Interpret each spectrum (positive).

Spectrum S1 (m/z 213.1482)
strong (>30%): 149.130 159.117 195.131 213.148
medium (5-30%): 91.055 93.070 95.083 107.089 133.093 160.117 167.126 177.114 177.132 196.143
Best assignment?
Ion C12H21O3+, likely [M+H]+ of C12H20O3; structure open. Much of the strong signal is not assigned to this ion. RT = 4.2 min

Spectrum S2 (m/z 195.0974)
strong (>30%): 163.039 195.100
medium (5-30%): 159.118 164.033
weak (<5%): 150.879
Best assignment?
Tentative composition C9H16NaO3+. This ion alone may not settle the call. RT = 3.8 min

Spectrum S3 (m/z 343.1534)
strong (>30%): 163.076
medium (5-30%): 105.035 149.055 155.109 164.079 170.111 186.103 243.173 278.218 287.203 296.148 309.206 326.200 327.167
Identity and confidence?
[M+H]+ of C20H22O5; best candidate, uncertain: Di(propylene glycol) dibenzoate, CC(COCC(C)OC(=O)c1ccccc1)OC(=O)c1ccccc1. Confidence 0.52. RT = 4.2 min.
Peak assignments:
m/z 105.035 C7H5O+
m/z 163.076 C10H11O2+
m/z 243.173 C17H23O+
Chance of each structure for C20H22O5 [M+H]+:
0.52 Di(propylene glycol) dibenzoate, CC(COCC(C)OC(=O)c1ccccc1)OC(=O)c1ccccc1
0.09 3-(3-benzoyloxypropoxy)propyl benzoate, O=C(OCCCOCCCOC(=O)c1ccccc1)c1ccccc1
0.05 2-(2-benzoyloxypropoxy)propyl benzoate, CC(COC(=O)c1ccccc1)OCC(C)OC(=O)c1ccccc1
0.34 not listed

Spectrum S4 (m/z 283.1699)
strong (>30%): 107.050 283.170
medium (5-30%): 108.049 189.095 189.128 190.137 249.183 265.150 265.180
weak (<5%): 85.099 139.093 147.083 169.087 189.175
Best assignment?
The ion is C19H23O2+. This scan alone may not settle the call. Confidence 0.91. RT = 4.3 min.
Peak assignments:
m/z 107.050 C7H7O+
m/z 189.128 C13H17O+
m/z 283.170 precursor

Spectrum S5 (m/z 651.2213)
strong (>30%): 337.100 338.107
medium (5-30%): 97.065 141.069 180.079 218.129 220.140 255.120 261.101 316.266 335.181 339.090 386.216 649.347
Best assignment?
Tentative composition C36H36NaO10+. This scan alone may not settle the call. Confidence 0.80. RT = 4.0 min.
Peak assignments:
m/z 97.065 C6H9O+
m/z 339.090 C19H15O6+

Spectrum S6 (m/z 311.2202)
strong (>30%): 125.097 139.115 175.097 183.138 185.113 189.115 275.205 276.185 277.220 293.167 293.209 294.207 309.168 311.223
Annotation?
Tentative composition C18H31O4+. Much of the strong signal is not assigned to this ion. RT = 4.4 min

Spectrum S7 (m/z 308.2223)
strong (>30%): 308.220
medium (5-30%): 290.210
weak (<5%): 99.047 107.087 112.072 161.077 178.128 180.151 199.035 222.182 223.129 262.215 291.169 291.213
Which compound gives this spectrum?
Ion C18H30NO3+, likely [M+H]+ of C18H29NO3; structure open. Confidence 0.81. RT = 3.7 min.
Peak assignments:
m/z 107.087 C8H11+
m/z 262.215 C17H28NO+
m/z 290.210 C18H28NO2+
m/z 308.220 precursor
Chance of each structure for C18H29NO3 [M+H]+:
0.29 O=C(O)CC1(CN2CC3(CCCCC3)CC2=O)CCCCC1
0.71 not listed

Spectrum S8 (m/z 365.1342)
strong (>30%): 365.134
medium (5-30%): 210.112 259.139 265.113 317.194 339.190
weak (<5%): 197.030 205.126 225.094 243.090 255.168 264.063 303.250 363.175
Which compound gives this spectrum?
Tentative composition C20H22NaO5+. This ion alone may not settle the call. RT = 3.9 min

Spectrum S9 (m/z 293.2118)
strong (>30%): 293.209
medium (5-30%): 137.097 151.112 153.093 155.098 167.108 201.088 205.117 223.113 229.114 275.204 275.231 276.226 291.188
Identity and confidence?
The ion is C18H29O3+. This scan alone may not settle the call. RT = 4.4 min

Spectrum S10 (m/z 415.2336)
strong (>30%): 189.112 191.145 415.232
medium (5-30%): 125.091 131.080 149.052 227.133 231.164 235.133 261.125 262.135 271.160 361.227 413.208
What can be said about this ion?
Tentative composition C21H35O8+. May be an in-source fragment. Much of the strong signal is not assigned to this ion. RT = 4.4 min

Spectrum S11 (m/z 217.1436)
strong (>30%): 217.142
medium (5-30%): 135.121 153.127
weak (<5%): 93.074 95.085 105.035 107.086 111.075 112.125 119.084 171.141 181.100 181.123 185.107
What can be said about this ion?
Ion C11H21O4+, likely [M+H]+ of C11H20O4; structure open. RT = 3.9 min

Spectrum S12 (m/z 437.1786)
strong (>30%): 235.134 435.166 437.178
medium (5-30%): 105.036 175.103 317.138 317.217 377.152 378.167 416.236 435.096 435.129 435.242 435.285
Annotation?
Tentative composition C20H30NaO9+. This scan alone may not settle the call. RT = 4.3 min

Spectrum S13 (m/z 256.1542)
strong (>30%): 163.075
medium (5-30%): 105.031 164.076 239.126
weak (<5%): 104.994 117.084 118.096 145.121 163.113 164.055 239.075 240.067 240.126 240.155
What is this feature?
Ion C13H22NO4+, likely [M+NH4]+ of C13H18O4; structure open. Likely class: Benzene and substituted derivatives. This scan alone may not settle the call. Confidence 0.90. RT = 4.1 min.
Peak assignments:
m/z 163.075 C10H11O2+
m/z 239.126 C13H19O4+

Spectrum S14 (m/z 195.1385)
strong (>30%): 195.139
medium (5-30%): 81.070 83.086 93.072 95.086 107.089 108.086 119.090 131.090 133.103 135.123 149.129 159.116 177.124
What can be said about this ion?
Tentative composition C12H19O2+. RT = 4.2 min

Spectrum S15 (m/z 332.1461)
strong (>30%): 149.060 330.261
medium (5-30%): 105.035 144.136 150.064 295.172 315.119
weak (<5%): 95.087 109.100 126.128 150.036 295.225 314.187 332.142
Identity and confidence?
Ion C18H22NO5+, likely [M+NH4]+ of C18H18O5; structure open. This scan alone may not settle the call. Confidence 0.86. RT = 3.9 min.
Peak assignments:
m/z 105.035 C7H5O+
m/z 149.060 C9H9O2+
Chance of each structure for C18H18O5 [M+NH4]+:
0.43 Diethylene glycol dibenzoate, O=C(OCCOCCOC(=O)c1ccccc1)c1ccccc1
0.57 not listed

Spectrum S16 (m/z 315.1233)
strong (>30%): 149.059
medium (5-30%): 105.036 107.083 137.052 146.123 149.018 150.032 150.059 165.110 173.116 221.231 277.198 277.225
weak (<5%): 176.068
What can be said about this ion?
Tentatively Diethylene glycol dibenzoate, O=C(OCCOCCOC(=O)c1ccccc1)c1ccccc1 or a related isomer (C18H18O5, [M+H]+). Confidence 0.58. RT = 4.2 min.
Peak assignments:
m/z 149.059 C9H9O2+
Chance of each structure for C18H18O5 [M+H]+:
0.49 Diethylene glycol dibenzoate, O=C(OCCOCCOC(=O)c1ccccc1)c1ccccc1
0.51 not listed

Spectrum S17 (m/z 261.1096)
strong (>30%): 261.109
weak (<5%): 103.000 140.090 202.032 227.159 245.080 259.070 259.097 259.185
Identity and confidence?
Tentative composition C13H18NaO4+. This scan alone may not settle the call. RT = 4.3 min

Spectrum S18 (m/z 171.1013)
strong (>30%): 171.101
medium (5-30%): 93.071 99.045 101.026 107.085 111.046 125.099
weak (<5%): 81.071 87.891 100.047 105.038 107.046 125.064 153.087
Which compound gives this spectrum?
Ion C9H15O3+, likely [M+H]+ of C9H14O3; structure open. RT = 4.1 min

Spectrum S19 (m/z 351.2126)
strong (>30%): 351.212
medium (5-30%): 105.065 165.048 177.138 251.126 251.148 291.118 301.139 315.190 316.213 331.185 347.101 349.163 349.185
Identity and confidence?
Tentative composition C18H32NaO5+. This scan alone may not settle the call. RT = 3.9 min

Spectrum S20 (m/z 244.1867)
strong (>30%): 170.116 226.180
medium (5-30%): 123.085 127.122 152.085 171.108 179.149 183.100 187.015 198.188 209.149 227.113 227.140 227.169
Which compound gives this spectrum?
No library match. Formula: undetermined. Neutral losses: H2O + NH3 to 209.149. RT = 3.7 min

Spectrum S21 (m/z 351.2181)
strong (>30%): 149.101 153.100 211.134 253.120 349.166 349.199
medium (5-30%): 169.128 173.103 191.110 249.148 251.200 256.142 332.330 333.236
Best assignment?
Tentative composition C20H31O5+. This scan alone may not settle the call. RT = 3.8 min

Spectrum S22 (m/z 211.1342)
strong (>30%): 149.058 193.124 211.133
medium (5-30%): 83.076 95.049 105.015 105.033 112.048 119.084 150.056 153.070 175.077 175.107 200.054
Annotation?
The ion is C12H19O3+. This scan alone may not settle the call. Confidence 0.95. RT = 4.4 min.
Peak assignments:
m/z 95.049 C6H7O+
m/z 105.033 C7H5O+
m/z 119.084 C9H11+
m/z 149.058 C9H9O2+
m/z 193.124 C12H17O2+
m/z 211.133 precursor

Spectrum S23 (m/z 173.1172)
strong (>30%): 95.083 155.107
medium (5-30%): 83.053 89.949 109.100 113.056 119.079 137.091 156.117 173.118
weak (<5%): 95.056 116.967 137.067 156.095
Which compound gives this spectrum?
Ion C9H17O3+, likely [M+H]+ of C9H16O3; structure open. Confidence 0.84. RT = 3.7 min.
Peak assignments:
m/z 109.100 C8H13+
m/z 155.107 C9H15O2+
m/z 173.118 precursor
Chance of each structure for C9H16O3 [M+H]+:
0.12 FA 9:1+1O, O=CCCCCCCCC(=O)O
0.09 3-[(1R)-1-hydroxypropyl]-4-propan-2-yloxetan-2-one, CCC(O)C1C(=O)OC1C(C)C
0.06 8-oxo-nonanoic acid, CC(=O)CCCCCCC(=O)O
0.05 3-(hydroxymethyl)-4-methyl-5-propan-2-yloxolan-2-one, CC(C)C1OC(=O)C(CO)C1C
0.68 not listed

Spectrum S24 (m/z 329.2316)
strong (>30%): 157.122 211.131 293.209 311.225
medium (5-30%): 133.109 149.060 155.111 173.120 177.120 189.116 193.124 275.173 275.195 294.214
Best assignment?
The ion is C18H33O5+. This scan alone may not settle the call. Confidence 0.90. RT = 4.4 min.
Peak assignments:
m/z 149.060 C9H9O2+
m/z 157.122 C9H17O2+
m/z 211.131 C12H19O3+
m/z 293.209 C18H29O3+
m/z 311.225 C18H31O4+

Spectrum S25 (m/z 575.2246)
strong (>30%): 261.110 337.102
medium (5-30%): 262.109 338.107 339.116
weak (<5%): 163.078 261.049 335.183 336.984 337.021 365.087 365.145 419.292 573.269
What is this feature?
Tentative composition C31H36NaO9+. Confidence 0.60. RT = 4.2 min.
Peak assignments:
m/z 337.102 C18H18NaO5+

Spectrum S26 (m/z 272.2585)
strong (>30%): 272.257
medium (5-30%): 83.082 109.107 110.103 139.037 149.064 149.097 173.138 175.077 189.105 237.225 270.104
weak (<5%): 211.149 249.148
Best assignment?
Tentative composition C16H34NO2+. This scan alone may not settle the call. RT = 4.4 min

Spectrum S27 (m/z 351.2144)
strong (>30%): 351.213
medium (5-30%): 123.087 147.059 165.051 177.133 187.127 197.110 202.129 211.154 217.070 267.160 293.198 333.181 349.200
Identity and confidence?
Tentative composition C20H31O5+. This scan alone may not settle the call. RT = 4.4 min

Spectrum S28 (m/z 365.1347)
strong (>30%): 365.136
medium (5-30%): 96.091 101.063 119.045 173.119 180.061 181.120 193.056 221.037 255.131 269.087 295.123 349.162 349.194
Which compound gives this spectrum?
The ion is C20H22NaO5+. This ion alone may not settle the call. RT = 4.5 min

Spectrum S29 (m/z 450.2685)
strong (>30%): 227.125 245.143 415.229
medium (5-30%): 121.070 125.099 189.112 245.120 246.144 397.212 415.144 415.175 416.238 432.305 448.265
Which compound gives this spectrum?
The ion is C21H40NO9+. Likely class: Glycerolipids. This scan alone may not settle the call. Confidence 0.97. RT = 4.4 min.
Peak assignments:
m/z 189.112 C9H17O4+
m/z 415.229 C21H35O8+

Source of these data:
Source: Homo sapiens
MS platform: maXis
Material: skin swab
Method: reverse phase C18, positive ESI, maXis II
Treatment: decomposition of donor body outdoors
Clinical group: deceased
Extract: 80% methanol
Project: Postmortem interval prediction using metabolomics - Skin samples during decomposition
